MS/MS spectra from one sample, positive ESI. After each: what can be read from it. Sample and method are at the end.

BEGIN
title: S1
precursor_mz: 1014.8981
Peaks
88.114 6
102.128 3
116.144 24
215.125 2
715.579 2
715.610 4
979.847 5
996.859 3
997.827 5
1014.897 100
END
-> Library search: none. Formula: undetermined. Fragments with one fitting formula: 116.144 C7H18N+, 102.128 C6H16N+. RT = 575 s

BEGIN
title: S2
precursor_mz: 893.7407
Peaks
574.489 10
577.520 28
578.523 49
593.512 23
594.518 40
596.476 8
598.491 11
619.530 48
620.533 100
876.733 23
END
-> Best ion formula, uncertain: C57H98NO6+. The selected precursor is its M+1 isotope peak. RT = 580 s

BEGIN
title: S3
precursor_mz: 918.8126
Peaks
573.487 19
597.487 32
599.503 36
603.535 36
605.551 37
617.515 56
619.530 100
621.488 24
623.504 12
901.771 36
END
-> Best ion formula, uncertain: C57H108NO7+. RT = 585 s.
Peaks:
  m/z 573.487 C37H65O4+
  m/z 603.535 C39H71O4+
  m/z 605.551 C39H73O4+
  m/z 617.515 C39H69O5+
  m/z 619.530 C39H71O5+

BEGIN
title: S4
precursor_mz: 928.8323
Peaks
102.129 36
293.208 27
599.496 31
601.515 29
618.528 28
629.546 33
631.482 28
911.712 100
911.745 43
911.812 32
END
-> Ion formula C59H110NO6+; adduct and structure open. RT = 586 s

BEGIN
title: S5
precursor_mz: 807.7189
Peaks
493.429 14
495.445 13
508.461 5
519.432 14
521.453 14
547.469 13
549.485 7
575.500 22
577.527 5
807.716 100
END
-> Best ion formula, uncertain: C49H95N2O6+. This ion alone may not settle the call. RT = 587 s.
Peaks:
  m/z 493.429 C31H57O4+
  m/z 495.445 C31H59O4+
  m/z 519.432 C32H57NO4+•
  m/z 521.453 C28H61N2O6+
  m/z 547.469 C30H63N2O6+
  m/z 549.485 C30H65N2O6+
  m/z 575.500 C32H67N2O6+
  m/z 807.716 precursor

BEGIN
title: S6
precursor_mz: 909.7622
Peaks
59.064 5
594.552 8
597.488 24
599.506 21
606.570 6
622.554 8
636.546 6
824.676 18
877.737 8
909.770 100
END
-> Best ion formula, uncertain: C57H101N2O6+. This ion alone may not settle the call. RT = 588 s.
Peaks:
  m/z 594.552 C40H70N2O+•
  m/z 599.506 C39H67O4+
  m/z 824.676 C52H90NO6+ loss of C5H11N
  m/z 877.737 C56H97N2O5+ loss of CH4O
  m/z 909.770 precursor

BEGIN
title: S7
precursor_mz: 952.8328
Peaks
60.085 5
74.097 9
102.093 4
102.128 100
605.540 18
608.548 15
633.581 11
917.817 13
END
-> Best ion formula, uncertain: C61H110NO6+. RT = 588 s.
Peaks:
  m/z 605.540 C38H71NO4+•
  m/z 633.581 C41H77O4+
  m/z 917.817 C61H107NO4+•

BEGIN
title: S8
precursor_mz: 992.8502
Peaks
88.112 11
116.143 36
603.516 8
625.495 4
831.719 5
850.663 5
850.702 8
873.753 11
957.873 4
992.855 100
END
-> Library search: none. Formula: undetermined. Fragments with one fitting formula: 116.143 C7H18N+, 88.112 C5H14N+. RT = 590 s

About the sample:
Method: positive ion mode
Run type: pooled QC
Data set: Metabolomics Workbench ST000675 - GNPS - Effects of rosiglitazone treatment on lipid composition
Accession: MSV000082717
